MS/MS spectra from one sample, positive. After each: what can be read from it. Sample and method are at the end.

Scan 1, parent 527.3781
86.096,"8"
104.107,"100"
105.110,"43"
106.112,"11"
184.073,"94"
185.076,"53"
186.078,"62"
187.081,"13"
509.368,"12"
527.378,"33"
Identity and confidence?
By mass alone: 104.107 C5H14NO+, 86.096 C5H12N+. Possible markers: 104.107 (choline). No formula scored well. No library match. RT 17.2 min.

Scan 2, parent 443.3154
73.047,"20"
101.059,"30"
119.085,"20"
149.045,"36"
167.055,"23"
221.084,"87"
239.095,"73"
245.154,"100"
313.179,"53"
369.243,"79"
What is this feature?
By mass alone: 119.085 C9H11+, 101.059 C5H9O2+. No formula scored well. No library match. RT 17.4 min.

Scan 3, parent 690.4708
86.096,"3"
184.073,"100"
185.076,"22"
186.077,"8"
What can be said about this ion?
A weak lead: PC 28:2;O, C36H68NO9P, [M+H]+. RT 17.3 min.
Peak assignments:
m/z 184.073 C5H15NO4P+

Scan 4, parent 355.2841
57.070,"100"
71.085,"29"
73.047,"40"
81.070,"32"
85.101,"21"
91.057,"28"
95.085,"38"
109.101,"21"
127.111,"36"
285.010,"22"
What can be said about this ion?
Ion formula C21H39O4+; adduct and structure open. RT 17.3 min.
Peak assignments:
m/z 57.070 C4H9+
m/z 71.085 C5H11+
m/z 81.070 C6H9+
m/z 85.101 C6H13+
m/z 95.085 C7H11+
m/z 109.101 C8H13+
m/z 127.111 C8H15O+

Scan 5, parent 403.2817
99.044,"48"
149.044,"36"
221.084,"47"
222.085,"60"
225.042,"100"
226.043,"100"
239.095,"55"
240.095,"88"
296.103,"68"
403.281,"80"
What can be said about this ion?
By mass alone: 99.044 C5H7O2+. No formula scored well. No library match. RT 17.1 min.

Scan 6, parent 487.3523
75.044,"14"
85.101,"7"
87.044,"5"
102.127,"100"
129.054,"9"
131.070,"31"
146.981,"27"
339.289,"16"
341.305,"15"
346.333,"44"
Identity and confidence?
Mass differences fit C2H8NO4P to 346.333. By mass alone: 131.070 C6H11O3+, 129.054 C6H9O3+, 102.127 C6H16N+, 87.044 C4H7O2+, 85.101 C6H13+, 75.044 C3H7O2+. Tentative formulas, best first: C29H47N2O4+ 0.46. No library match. RT 17.4 min.

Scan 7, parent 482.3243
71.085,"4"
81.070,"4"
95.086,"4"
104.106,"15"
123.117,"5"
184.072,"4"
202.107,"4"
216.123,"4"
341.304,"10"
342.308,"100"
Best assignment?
Best ion formula, uncertain: C23H49NO7P+. This ion alone may not settle the call. RT 17.2 min.

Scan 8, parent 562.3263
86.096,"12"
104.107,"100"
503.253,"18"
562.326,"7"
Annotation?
A weak lead: LPC 18:0, C26H54NO7P, [M+K]+. RT 17.2 min.
Peak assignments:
m/z 86.096 C5H12N+
m/z 104.107 C5H14NO+
m/z 503.253 C23H45KO7P+
m/z 562.326 C26H54KNO7P+ precursor

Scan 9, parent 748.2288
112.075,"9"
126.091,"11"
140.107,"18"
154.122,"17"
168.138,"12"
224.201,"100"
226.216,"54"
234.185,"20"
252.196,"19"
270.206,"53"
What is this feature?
Tentative formulas, best first: C31H42NO20+ 0.72. Under C31H42NO20+: assigned ions: 270.206 C15H28NO3+, 252.196 C15H26NO2+, 234.185 C15H24NO+, 226.216 C14H28NO+, 224.201 C14H26NO+, 168.138 C10H18NO+, 154.122 C9H16NO+. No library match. RT 17.3 min.

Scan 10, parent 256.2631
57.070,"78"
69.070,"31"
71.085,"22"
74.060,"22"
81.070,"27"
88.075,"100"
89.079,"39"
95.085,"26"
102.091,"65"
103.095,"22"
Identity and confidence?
Likely Palmitamide, CCCCCCCCCCCCCCCC(N)=O or a close isomer (C16H33NO, [M+H]+). RT 17.3 min.
Candidates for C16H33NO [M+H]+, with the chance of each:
Palmitamide, CCCCCCCCCCCCCCCC(N)=O (0.48)
not listed (0.52)
Peak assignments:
m/z 57.070 C4H9+
m/z 69.070 C5H9+
m/z 71.085 C5H11+
m/z 74.060 C3H8NO+
m/z 81.070 C6H9+
m/z 88.075 C4H10NO+
m/z 95.085 C7H11+
m/z 102.091 C5H12NO+

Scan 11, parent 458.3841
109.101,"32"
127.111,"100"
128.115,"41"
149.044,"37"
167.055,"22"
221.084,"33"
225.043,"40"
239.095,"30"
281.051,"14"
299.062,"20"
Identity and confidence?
By mass alone: 127.111 C8H15O+, 109.101 C8H13+. No formula scored well. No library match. RT 17.2 min.

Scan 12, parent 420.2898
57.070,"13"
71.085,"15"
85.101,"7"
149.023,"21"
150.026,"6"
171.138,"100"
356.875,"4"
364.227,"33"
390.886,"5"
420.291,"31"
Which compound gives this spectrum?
Mass differences fit C4H8 to 364.227. Tentative formulas, best first: C28H38NO2+ 0.73. Under C28H38NO2+: fragments: 364.227 C24H30NO2+, 171.138 C10H19O2+, 85.101 C6H13+, 71.085 C5H11+, 57.070 C4H9+. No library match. RT 17.2 min.

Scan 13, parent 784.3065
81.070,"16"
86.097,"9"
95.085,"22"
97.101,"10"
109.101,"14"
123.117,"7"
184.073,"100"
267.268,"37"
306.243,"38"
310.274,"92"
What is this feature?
By mass alone: 123.117 C9H15+, 109.101 C8H13+, 97.101 C7H13+, 95.085 C7H11+, 86.097 C5H12N+, 81.070 C6H9+. No formula scored well. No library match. RT 17.2 min.

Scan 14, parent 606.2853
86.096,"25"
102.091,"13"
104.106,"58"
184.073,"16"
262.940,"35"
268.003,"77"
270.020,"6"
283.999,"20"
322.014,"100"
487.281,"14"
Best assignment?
By mass alone: 104.106 C5H14NO+, 102.091 C5H12NO+, 86.096 C5H12N+. Possible markers: 104.106 (choline). No formula scored well. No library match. RT 17.2 min.

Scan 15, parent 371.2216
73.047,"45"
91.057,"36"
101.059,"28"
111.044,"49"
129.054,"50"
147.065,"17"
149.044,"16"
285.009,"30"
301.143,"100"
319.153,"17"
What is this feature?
By mass alone: 149.044 C5H9O5+, 147.065 C6H11O4+, 129.054 C6H9O3+, 111.044 C6H7O2+, 101.059 C5H9O2+. Tentative formulas, best first: C23H31O4+ 0.33. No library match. RT 17.1 min.

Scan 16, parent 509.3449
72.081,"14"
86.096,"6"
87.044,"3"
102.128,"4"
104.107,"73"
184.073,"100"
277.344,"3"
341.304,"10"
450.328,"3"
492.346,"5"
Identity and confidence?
By mass alone: 104.107 C5H14NO+, 86.096 C5H12N+, 72.081 C4H10N+. Possible markers: 104.107 (choline). No formula scored well. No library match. RT 17.4 min.

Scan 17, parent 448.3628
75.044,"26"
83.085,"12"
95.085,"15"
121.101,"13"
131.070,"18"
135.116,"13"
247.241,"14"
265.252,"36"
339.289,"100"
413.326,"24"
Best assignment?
Tentatively CCCCCCCCC=CCCCCCCCC(=O)OC(CO)COCC(O)CO or a related isomer (C24H46O6, [M+NH4]+). RT 17.3 min.
Candidates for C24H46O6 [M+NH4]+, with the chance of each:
Diglyceryl monooleate, CCCCCCCCC=CCCCCCCCC(=O)OCC(O)COCC(O)CO (0.30)
CCCCCCCCC=CCCCCCCCC(=O)OC(CO)COCC(O)CO (0.07)
[2-(2,3-dihydroxypropoxy)-3-hydroxypropyl] octadec-9-enoate, CCCCCCCCC=CCCCCCCCC(=O)OCC(CO)OCC(O)CO (0.05)
CC(=CCCCC(=O)OCC(O)COCC(O)CO)CCCC(C)CCCC(C)C (0.03)
not listed (0.55)
Peak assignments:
m/z 75.044 C3H7O2+
m/z 83.085 C6H11+
m/z 95.085 C7H11+
m/z 121.101 C9H13+
m/z 131.070 C6H11O3+
m/z 135.116 C10H15+
m/z 339.289 C21H39O3+
m/z 413.326 C24H45O5+

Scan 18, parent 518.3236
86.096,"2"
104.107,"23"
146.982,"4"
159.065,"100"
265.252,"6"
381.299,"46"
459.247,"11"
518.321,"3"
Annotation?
Likely the lipid LPC 16:0 (C24H50NO7P, [M+Na]+). RT 17.3 min.
Peak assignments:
m/z 104.107 C5H14NO+
m/z 146.982 C2H5NaO4P+
m/z 159.065 C7H11O4+
m/z 265.252 C18H33O+
m/z 381.299 C23H41O4+
m/z 459.247 C21H41NaO7P+
m/z 518.321 C24H50NNaO7P+ precursor

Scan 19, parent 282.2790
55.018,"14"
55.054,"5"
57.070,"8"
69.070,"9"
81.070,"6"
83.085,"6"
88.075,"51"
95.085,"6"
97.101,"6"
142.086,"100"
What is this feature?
Best ion formula, uncertain: C18H36NO+. This scan alone may not settle the call. Some main peaks are unassigned, so the spectrum may be mixed. RT 17.4 min.

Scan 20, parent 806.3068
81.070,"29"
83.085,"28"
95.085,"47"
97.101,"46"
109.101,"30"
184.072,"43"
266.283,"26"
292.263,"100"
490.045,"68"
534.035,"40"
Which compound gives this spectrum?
By mass alone: 109.101 C8H13+, 97.101 C7H13+, 95.085 C7H11+, 83.085 C6H11+, 81.070 C6H9+. No formula scored well. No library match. RT 17.3 min.

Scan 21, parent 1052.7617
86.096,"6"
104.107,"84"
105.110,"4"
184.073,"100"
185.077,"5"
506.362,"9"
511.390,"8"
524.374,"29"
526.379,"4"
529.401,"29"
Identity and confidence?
By mass alone: 104.107 C5H14NO+, 86.096 C5H12N+. Possible markers: 104.107 (choline). No formula scored well. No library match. RT 17.2 min.

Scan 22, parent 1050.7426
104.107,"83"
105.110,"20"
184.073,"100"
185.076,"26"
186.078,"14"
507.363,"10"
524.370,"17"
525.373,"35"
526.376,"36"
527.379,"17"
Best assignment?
By mass alone: 104.107 C5H14NO+. Possible markers: 104.107 (choline). No formula scored well. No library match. RT 17.2 min.

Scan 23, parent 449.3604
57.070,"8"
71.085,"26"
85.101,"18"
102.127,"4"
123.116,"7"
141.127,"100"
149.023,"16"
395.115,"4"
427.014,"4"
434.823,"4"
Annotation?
C26H50NaO4+; most likely C26H50O4 as [M+Na]+. No structure assigned. Likely class: Fatty Acyls. This ion alone may not settle the call. RT 17.2 min.
Peak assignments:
m/z 57.070 C4H9+
m/z 71.085 C5H11+
m/z 85.101 C6H13+
m/z 123.116 C9H15+
m/z 141.127 C9H17O+

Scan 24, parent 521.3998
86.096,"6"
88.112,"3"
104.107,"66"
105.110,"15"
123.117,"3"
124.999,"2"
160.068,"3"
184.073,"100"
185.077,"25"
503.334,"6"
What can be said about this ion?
By mass alone: 104.107 C5H14NO+, 86.096 C5H12N+. Possible markers: 104.107 (choline). No formula scored well. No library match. RT 17.3 min.

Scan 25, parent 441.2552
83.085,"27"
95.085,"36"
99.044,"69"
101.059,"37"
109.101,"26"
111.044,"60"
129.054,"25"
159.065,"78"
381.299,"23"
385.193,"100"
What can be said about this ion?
By mass alone: 159.065 C7H11O4+, 129.054 C6H9O3+, 111.044 C6H7O2+, 109.101 C8H13+, 101.059 C5H9O2+, 99.044 C5H7O2+, 95.085 C7H11+, 83.085 C6H11+. No formula scored well. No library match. RT 17.4 min.

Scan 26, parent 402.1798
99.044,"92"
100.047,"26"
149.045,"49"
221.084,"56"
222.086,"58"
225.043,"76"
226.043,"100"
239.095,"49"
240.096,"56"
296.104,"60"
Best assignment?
By mass alone: 99.044 C5H7O2+. No formula scored well. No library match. RT 17.4 min.

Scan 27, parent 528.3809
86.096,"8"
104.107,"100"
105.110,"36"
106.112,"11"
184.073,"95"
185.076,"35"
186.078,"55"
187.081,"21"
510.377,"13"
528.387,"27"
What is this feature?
By mass alone: 104.107 C5H14NO+, 86.096 C5H12N+. Possible markers: 104.107 (choline). No formula scored well. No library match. RT 17.2 min.

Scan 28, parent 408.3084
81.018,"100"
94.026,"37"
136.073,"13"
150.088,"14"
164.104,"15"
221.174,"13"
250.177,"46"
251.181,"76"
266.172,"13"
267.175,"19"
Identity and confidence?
No formula scored well. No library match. RT 17.4 min.

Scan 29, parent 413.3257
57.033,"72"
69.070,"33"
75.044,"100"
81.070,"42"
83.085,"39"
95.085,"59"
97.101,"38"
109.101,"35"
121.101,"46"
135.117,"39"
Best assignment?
C24H45O5+; most likely C24H44O5 as [M+H]+. No structure assigned. RT 17.3 min.
Peak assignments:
m/z 57.033 C3H5O+
m/z 69.070 C5H9+
m/z 75.044 C3H7O2+
m/z 81.070 C6H9+
m/z 83.085 C6H11+
m/z 95.085 C7H11+
m/z 97.101 C7H13+
m/z 109.101 C8H13+
m/z 121.101 C9H13+
m/z 135.117 C10H15+

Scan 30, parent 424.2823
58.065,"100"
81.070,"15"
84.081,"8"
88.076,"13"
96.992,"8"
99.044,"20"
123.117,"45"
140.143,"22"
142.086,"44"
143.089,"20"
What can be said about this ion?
Tentative formulas, best first: C20H43NO6P+ 0.74. The first would be C20H42NO6P as [M+H]+. Under C20H43NO6P+: fragment formulas: 142.086 C7H12NO2+, 140.143 C9H18N+, 123.117 C9H15+, 99.044 C5H7O2+, 96.992 C4HO3+, 88.076 C4H10NO+, 84.081 C5H10N+, 81.070 C6H9+, 58.065 C3H8N+. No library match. RT 17.4 min.

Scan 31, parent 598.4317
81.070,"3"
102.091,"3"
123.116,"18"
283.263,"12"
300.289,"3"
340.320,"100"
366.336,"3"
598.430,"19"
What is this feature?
Tentative formulas, best first: C33H60NO8+ 0.87. Under C33H60NO8+: assigned ions: 340.320 C21H42NO2+, 283.263 C18H35O2+, 123.116 C9H15+. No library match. RT 17.1 min.

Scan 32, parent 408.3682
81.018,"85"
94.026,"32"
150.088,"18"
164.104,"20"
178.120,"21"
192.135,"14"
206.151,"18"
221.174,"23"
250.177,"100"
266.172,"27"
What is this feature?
Tentatively 2-[2-[2-(2-tetradecoxyethoxy)ethoxy]ethoxy]ethanol, CCCCCCCCCCCCCCOCCOCCOCCOCCO or a related isomer (C22H46O5, [M+NH4]+). RT 17.4 min.
Candidates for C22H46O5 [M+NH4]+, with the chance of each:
2-[2-[2-(2-tetradecoxyethoxy)ethoxy]ethoxy]ethanol, CCCCCCCCCCCCCCOCCOCCOCCOCCO (0.41)
not listed (0.59)
Peak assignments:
m/z 81.018 CH5O4+
m/z 221.174 C11H25O4+

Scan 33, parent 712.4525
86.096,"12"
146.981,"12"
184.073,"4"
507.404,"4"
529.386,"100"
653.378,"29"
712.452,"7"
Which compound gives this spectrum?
A weak lead: PC 28:2;O, C36H68NO9P, [M+Na]+. RT 17.3 min.
Peak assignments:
m/z 86.096 C5H12N+
m/z 146.981 C2H5NaO4P+
m/z 653.378 C33H59NaO9P+
m/z 712.452 C36H68NNaO9P+ precursor

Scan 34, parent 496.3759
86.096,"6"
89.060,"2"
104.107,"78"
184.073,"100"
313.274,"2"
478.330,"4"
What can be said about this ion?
C25H55NO6P+; most likely C25H54NO6P as [M+H]+. No structure assigned. Likely class: Glycerophospholipids. RT 17.2 min.
Candidates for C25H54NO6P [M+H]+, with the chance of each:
1-O-hexadecyl-2-C-methyl-3-phosphatidylcholine, CCCCCCCCCCCCCCCCOCC(C)(O)COP(=O)([O-])OCC[N+](C)(C)C (0.30)
1-O-Hexadecyl-2-O-methyl-rac-glycero-3-phosphocholine, CCCCCCCCCCCCCCCCOCC(COP(=O)([O-])OCC[N+](C)(C)C)OC (0.06)
not listed (0.64)
Peak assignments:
m/z 86.096 C5H12N+
m/z 104.107 C5H14NO+
m/z 184.073 C5H15NO4P+

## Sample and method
Organism or sample type: Homo sapiens
Mass spectrometer: Orbitrap Eclipse
Sample: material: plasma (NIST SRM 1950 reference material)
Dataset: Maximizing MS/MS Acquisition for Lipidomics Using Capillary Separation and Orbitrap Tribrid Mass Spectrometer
